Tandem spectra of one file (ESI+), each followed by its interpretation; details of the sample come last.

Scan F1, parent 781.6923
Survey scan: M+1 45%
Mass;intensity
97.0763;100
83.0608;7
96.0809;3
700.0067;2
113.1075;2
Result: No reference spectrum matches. No confident formula. By mass alone: 97.0763 C5H9N2+, 83.0608 C4H7N2+. Retention 959 s. CE 30.

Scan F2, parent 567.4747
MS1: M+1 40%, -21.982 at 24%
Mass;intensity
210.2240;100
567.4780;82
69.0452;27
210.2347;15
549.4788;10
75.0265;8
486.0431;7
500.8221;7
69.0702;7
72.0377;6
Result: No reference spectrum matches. No confident formula. By mass alone: 69.0702 C5H9+, 69.0452 C3H5N2+. Retention 957 s. CE 30.

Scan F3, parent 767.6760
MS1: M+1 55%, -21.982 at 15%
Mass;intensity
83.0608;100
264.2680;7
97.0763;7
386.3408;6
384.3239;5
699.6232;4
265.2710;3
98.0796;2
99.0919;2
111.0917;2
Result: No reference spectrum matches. No confident formula. By mass alone: 97.0763 C5H9N2+, 83.0608 C4H7N2+. Retention 958 s. CE 30.

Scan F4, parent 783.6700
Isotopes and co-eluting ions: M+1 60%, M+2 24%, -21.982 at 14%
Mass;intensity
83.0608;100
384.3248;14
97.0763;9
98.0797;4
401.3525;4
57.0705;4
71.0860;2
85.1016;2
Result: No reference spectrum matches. No confident formula. By mass alone: 97.0763 C5H9N2+, 83.0608 C4H7N2+. Retention 959 s. CE 30.

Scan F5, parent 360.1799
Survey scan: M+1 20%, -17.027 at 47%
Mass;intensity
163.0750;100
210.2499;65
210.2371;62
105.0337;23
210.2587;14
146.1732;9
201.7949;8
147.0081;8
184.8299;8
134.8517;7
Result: Tentative composition C20H26NO5+. Some main peaks are unassigned, so the spectrum may be mixed. Retention 957 s. CE 30.

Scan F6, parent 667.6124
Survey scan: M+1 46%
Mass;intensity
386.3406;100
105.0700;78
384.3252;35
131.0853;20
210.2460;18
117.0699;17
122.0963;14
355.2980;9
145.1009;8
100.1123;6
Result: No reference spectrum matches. No confident formula. By mass alone: 145.1009 C11H13+, 131.0853 C10H11+, 122.0963 C8H12N+, 117.0699 C9H9+, 105.0700 C8H9+, 100.1123 C6H14N+. Retention 958 s. CE 30.

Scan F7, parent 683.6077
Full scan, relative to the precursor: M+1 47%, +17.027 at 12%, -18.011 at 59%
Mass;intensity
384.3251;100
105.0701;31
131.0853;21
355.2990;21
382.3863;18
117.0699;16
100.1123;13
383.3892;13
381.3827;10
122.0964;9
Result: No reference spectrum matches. No confident formula. By mass alone: 131.0853 C10H11+, 122.0964 C8H12N+, 117.0699 C9H9+, 105.0701 C8H9+, 100.1123 C6H14N+. Retention 959 s. CE 30.

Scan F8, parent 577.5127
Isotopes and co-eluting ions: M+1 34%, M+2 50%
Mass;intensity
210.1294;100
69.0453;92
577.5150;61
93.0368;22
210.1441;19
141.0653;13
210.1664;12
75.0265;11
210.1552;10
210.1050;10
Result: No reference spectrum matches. No confident formula. By mass alone: 69.0453 C3H5N2+. Retention 959 s. CE 30.

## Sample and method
Mass spectrometer: Thermo Q Exactive HF-X Orbitrap
This injection: run type: pooled QC; method: reversed phase C30, polarity switching; material: Blood (plasma); chromatography: Reversed phase; Thermo Accucore C30 (150 x 2.1 mm, 2.6 µm); sec fraction: QC Pool; sample source: Plasma VLDL Fraction
Title: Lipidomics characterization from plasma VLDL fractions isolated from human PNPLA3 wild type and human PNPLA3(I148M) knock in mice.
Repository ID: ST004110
